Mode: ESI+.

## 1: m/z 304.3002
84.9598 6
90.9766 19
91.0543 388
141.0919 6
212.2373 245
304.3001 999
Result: Likely Benzododecinium, CCCCCCCCCCCC[N+](C)(C)Cc1ccccc1 or a close isomer (C21H38N, [M]+). Class: Benzene and substituted derivatives. Estimated probability 0.82. Retention 5.1 min.
Annotated peaks: m/z 91.0543 C7H7+; m/z 212.2373 C14H30N+ loss of C7H8; m/z 304.3001 C21H38N+ precursor
Ranked candidates for C21H38N [M]+: 82% Benzododecinium, CCCCCCCCCCCC[N+](C)(C)Cc1ccccc1; 18% something else

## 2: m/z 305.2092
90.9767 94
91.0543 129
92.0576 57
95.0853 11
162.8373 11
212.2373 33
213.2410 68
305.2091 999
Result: Ion formula C17H30NaO3+; adduct and structure open. Another ion of the same compound would help confirm this. Retention 5.1 min.

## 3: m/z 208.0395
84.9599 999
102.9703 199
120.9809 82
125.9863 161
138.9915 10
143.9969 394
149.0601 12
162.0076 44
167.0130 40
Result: Probably not a sample metabolite as such: calcium adduct ion, CaC7H10N3O2+. Estimated probability 0.80. Retention 5.1 min.

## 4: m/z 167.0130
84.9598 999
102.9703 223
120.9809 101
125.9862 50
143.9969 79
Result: Reads as inorganic or metal-containing ion. Estimated probability 0.80. Retention 5.1 min.

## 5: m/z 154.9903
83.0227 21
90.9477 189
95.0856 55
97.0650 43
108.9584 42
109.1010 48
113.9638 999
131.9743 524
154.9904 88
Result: Probably not a sample metabolite as such: iron adduct ion, FeC4H7N2O+. Estimated probability 0.92. Retention 5.3 min.

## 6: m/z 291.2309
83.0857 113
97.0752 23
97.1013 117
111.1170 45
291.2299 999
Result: Tentative composition C17H32NaO2+. Another ion of the same compound would help confirm this. Estimated probability 0.54. Retention 5.3 min.
Annotated peaks: m/z 83.0857 C6H11+; m/z 97.1013 C7H13+ loss of C10H19NaO2; m/z 111.1170 C8H15+ loss of C9H17NaO2; m/z 291.2299 C17H32NaO2+ precursor

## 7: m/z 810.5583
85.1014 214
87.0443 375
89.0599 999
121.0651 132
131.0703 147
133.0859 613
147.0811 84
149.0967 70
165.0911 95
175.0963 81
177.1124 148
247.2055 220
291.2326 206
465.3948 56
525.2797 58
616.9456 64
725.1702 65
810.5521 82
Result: [M+NH4]+ of C41H76O14; a weak lead is CCCCCCCCCc1ccc(OCCOCCOCCOCCOCCOCCOCCOCCOCCOCCOCCOCCOCCO)cc1 or something close to it. Estimated probability 0.52. Retention 5.3 min.
Annotated peaks: m/z 85.1014 C6H13+; m/z 87.0443 C4H7O2+; m/z 89.0599 C4H9O2+; m/z 121.0651 C8H9O+; m/z 131.0703 C6H11O3+; m/z 133.0859 C6H13O3+; m/z 147.0811 C10H11O+; m/z 149.0967 C10H13O+; m/z 165.0911 C10H13O2+; m/z 175.0963 C8H15O4+; m/z 177.1124 C8H17O4+; m/z 247.2055 C17H27O+; m/z 291.2326 C19H31O2+; m/z 465.3948 C29H53O4+; m/z 810.5521 C41H80NO14+ precursor
Ranked candidates for C41H76O14 [M+NH4]+: 23% CCCCCCCCCc1ccc(OCCOCCOCCOCCOCCOCCOCCOCCOCCOCCOCCOCCOCCO)cc1; 5% CCCCCCC(C)(C)c1ccc(OCCOCCOCCOCCOCCOCCOCCOCCOCCOCCOCCOCCOCCO)cc1; 5% CCC(C)CCC(CC)c1ccc(OCCOCCOCCOCCOCCOCCOCCOCCOCCOCCOCCOCCOCCO)cc1; 3% CCCCCC(C)(CC)c1ccc(OCCOCCOCCOCCOCCOCCOCCOCCOCCOCCOCCOCCOCCO)cc1; 64% something else

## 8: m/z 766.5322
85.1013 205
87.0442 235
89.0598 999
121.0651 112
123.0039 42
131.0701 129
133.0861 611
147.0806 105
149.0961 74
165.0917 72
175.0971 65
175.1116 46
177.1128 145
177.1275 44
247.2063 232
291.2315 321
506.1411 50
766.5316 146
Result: [M+NH4]+ of C39H72O13; a weak lead is CCCCCCCCCc1ccc(OCCOCCOCCOCCOCCOCCOCCOCCOCCOCCOCCOCCO)cc1 or something close to it. Estimated probability 0.52. Retention 5.4 min.
Annotated peaks: m/z 85.1013 C6H13+; m/z 87.0442 C4H7O2+; m/z 89.0598 C4H9O2+; m/z 121.0651 C8H9O+; m/z 131.0701 C6H11O3+; m/z 133.0861 C6H13O3+; m/z 147.0806 C10H11O+; m/z 149.0961 C10H13O+; m/z 165.0917 C10H13O2+; m/z 175.0971 C8H15O4+; m/z 175.1116 C12H15O+; m/z 177.1128 C8H17O4+; m/z 177.1275 C12H17O+; m/z 247.2063 C17H27O+; m/z 291.2315 C19H31O2+; m/z 766.5316 C39H76NO13+ precursor
Ranked candidates for C39H72O13 [M+NH4]+: 33% CCCCCCCCCc1ccc(OCCOCCOCCOCCOCCOCCOCCOCCOCCOCCOCCOCCO)cc1; 4% CCCCCCC(C)(C)c1ccc(OCCOCCOCCOCCOCCOCCOCCOCCOCCOCCOCCOCCO)cc1; 63% something else

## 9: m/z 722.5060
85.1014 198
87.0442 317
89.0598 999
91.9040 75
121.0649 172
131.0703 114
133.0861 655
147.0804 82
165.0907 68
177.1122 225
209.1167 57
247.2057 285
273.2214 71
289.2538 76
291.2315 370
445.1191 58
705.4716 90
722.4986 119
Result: [M+NH4]+ of C37H68O12; a weak lead is CCCCCCCCCc1ccc(OCCOCCOCCOCCOCCOCCOCCOCCOCCOCCOCCO)cc1 or something close to it. Class: Phenol ethers. Estimated probability 0.52. Retention 5.4 min.
Annotated peaks: m/z 85.1014 C6H13+; m/z 87.0442 C4H7O2+; m/z 89.0598 C4H9O2+; m/z 121.0649 C8H9O+; m/z 131.0703 C6H11O3+; m/z 133.0861 C6H13O3+; m/z 147.0804 C10H11O+; m/z 165.0907 C10H13O2+; m/z 177.1122 C8H17O4+; m/z 209.1167 C12H17O3+; m/z 247.2057 C17H27O+; m/z 273.2214 C19H29O+; m/z 289.2538 C20H33O+; m/z 291.2315 C19H31O2+; m/z 722.4986 C37H72NO12+ precursor
Ranked candidates for C37H68O12 [M+NH4]+: 37% CCCCCCCCCc1ccc(OCCOCCOCCOCCOCCOCCOCCOCCOCCOCCOCCO)cc1; 11% CCCCCCC(C)(C)c1ccc(OCCOCCOCCOCCOCCOCCOCCOCCOCCOCCOCCO)cc1; 6% CCC(C)CCC(CC)c1ccc(OCCOCCOCCOCCOCCOCCOCCOCCOCCOCCOCCO)cc1; 46% something else

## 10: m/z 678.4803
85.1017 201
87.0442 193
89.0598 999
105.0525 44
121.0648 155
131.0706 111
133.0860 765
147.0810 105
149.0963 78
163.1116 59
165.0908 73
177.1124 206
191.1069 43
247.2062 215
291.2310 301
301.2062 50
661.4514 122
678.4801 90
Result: [M+NH4]+ of C35H64O11; a weak lead is CCCCCCCCCc1ccc(OCCOCCOCCOCCOCCOCCOCCOCCOCCOCCO)cc1 or something close to it. Class: Phenol ethers. Estimated probability 0.52. Retention 5.4 min.
Annotated peaks: m/z 85.1017 C6H13+; m/z 87.0442 C4H7O2+; m/z 89.0598 C4H9O2+; m/z 121.0648 C8H9O+; m/z 131.0706 C6H11O3+; m/z 133.0860 C6H13O3+; m/z 147.0810 C10H11O+; m/z 149.0963 C10H13O+; m/z 163.1116 C11H15O+; m/z 165.0908 C10H13O2+; m/z 177.1124 C8H17O4+; m/z 191.1069 C12H15O2+; m/z 247.2062 C17H27O+; m/z 291.2310 C19H31O2+; m/z 661.4514 C35H65O11+ loss of NH3; m/z 678.4801 C35H68NO11+ precursor
Ranked candidates for C35H64O11 [M+NH4]+: 18% CCCCCCCCCc1ccc(OCCOCCOCCOCCOCCOCCOCCOCCOCCOCCO)cc1; 14% CCCCCCC(C)(C)c1ccc(OCCOCCOCCOCCOCCOCCOCCOCCOCCOCCO)cc1; 6% CC(C)CC(C)CC(C)c1ccc(OCCOCCOCCOCCOCCOCCOCCOCCOCCOCCO)cc1; 62% something else

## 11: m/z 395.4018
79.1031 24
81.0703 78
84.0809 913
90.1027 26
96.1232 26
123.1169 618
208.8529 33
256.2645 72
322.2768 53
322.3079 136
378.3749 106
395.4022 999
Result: Likely N-(2,2,6,6-tetramethylpiperidin-4-yl)hexadecanamide, CCCCCCCCCCCCCCCC(=O)NC1CC(C)(C)NC(C)(C)C1 or a close isomer (C25H50N2O, [M+H]+). Estimated probability 0.70. Retention 5.4 min.
Annotated peaks: m/z 81.0703 C6H9+; m/z 84.0809 C5H10N+; m/z 123.1169 C9H15+; m/z 256.2645 C16H34NO+ loss of C9H17N; m/z 378.3749 C25H48NO+ loss of NH3; m/z 395.4022 C25H51N2O+ precursor
Ranked candidates for C25H50N2O [M+H]+: 70% N-(2,2,6,6-tetramethylpiperidin-4-yl)hexadecanamide, CCCCCCCCCCCCCCCC(=O)NC1CC(C)(C)NC(C)(C)C1; 30% something else

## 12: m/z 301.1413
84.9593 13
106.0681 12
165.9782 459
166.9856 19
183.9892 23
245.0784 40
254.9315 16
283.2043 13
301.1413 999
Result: Tentative composition C16H22NaO4+. A better scan would help confirm this. Retention 5.4 min.

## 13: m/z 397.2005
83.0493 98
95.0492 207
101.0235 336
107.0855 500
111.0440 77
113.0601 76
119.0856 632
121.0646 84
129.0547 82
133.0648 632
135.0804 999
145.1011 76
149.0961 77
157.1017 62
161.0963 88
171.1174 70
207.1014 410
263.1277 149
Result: Tentative composition C24H29O5+. Estimated probability 0.58. Retention 5.5 min.
Annotated peaks: m/z 83.0493 C5H7O+; m/z 95.0492 C6H7O+; m/z 101.0235 C4H5O3+; m/z 107.0855 C8H11+; m/z 111.0440 C6H7O2+; m/z 113.0601 C6H9O2+; m/z 119.0856 C9H11+; m/z 121.0646 C8H9O+; m/z 129.0547 C6H9O3+; m/z 133.0648 C9H9O+; m/z 135.0804 C9H11O+; m/z 145.1011 C11H13+; m/z 149.0961 C10H13O+; m/z 157.1017 C12H13+; m/z 161.0963 C11H13O+; m/z 171.1174 C13H15+; m/z 207.1014 C12H15O3+ loss of C12H14O2; m/z 263.1277 C15H19O4+ loss of C9H10O
Ranked candidates for C24H30O6 [M+H-H2O]+: 10% Dimethyldibenzylidene sorbitol, Cc1ccc(C2OC3COC(c4ccc(C)c(C)c4)OC3C(C(O)CO)O2)cc1C; 3% Cc1cc(C)cc(C2OC3COC(c4cc(C)cc(C)c4)OC3C(C(O)CO)O2)c1; 87% something else

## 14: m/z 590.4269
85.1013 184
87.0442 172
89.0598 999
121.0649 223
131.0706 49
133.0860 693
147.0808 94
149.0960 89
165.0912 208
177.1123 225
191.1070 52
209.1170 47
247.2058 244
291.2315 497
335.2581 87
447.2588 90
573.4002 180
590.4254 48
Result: [M+NH4]+ of C31H56O9; a weak lead is CCCCCCCCCc1ccc(OCCOCCOCCOCCOCCOCCOCCOCCO)cc1 or something close to it. Class: Phenol ethers. Estimated probability 0.52. Retention 5.5 min.
Annotated peaks: m/z 85.1013 C6H13+; m/z 87.0442 C4H7O2+; m/z 121.0649 C8H9O+; m/z 131.0706 C6H11O3+; m/z 147.0808 C10H11O+; m/z 149.0960 C10H13O+; m/z 165.0912 C10H13O2+; m/z 191.1070 C12H15O2+; m/z 209.1170 C12H17O3+; m/z 247.2058 C17H27O+; m/z 291.2315 C19H31O2+; m/z 447.2588 C22H39O9+ loss of C9H21N; m/z 573.4002 C31H57O9+ loss of NH3; m/z 590.4254 C31H60NO9+ precursor
Ranked candidates for C31H56O9 [M+NH4]+: 30% CCCCCCCCCc1ccc(OCCOCCOCCOCCOCCOCCOCCOCCO)cc1; 20% CCCCCCC(C)(C)c1ccc(OCCOCCOCCOCCOCCOCCOCCOCCO)cc1; 50% something else

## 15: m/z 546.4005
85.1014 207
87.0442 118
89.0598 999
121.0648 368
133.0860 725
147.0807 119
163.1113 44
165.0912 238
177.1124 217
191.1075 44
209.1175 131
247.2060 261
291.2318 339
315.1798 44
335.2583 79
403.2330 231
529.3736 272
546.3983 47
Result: [M+NH4]+ of C29H52O8; a weak lead is CCCCCCCCCc1ccc(OCCOCCOCCOCCOCCOCCOCCO)cc1 or something close to it. Class: Benzene and substituted derivatives. Estimated probability 0.52. Retention 5.5 min.
Annotated peaks: m/z 85.1014 C6H13+; m/z 87.0442 C4H7O2+; m/z 121.0648 C8H9O+; m/z 147.0807 C10H11O+; m/z 163.1113 C11H15O+; m/z 165.0912 C10H13O2+; m/z 191.1075 C12H15O2+; m/z 209.1175 C12H17O3+; m/z 247.2060 C17H27O+; m/z 291.2318 C19H31O2+; m/z 315.1798 C16H27O6+; m/z 403.2330 C20H35O8+ loss of C9H21N; m/z 529.3736 C29H53O8+ loss of NH3; m/z 546.3983 C29H56NO8+ precursor
Ranked candidates for C29H52O8 [M+NH4]+: 22% CCCCCCCCCc1ccc(OCCOCCOCCOCCOCCOCCOCCO)cc1; 18% CCCCCCC(C)(C)c1ccc(OCCOCCOCCOCCOCCOCCOCCO)cc1; 60% something else

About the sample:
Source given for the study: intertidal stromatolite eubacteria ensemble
Instrument: Q Exactive
Preparation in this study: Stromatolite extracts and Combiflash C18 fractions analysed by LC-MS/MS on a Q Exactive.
Sample: setting: intertidal pool
Study: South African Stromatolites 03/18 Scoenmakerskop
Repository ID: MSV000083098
